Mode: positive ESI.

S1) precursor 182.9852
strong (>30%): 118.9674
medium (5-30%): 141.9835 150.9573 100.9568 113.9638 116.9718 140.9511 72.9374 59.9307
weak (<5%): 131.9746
Reads as inorganic or metal-containing ion. RT 6.5 min.

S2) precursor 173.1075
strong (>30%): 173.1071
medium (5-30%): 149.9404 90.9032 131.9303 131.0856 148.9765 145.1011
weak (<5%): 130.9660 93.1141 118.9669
Reads as inorganic or metal-containing ion. This scan alone may not settle the call. RT 6.5 min.

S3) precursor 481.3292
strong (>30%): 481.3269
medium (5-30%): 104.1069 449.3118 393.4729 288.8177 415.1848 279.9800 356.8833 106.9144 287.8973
Best ion formula, uncertain: C29H46NaO4+. This ion alone may not settle the call. RT 6.5 min.

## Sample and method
Source: Rattus norvegicus
Acquired on: Q Exactive
This injection: material: cecum; method: C18 reverse phase, positive mode, Q Exactive; extract: 50% MeOH; setting: site MI
Title: CMI - SEED - Cecum Metabolomics
MassIVE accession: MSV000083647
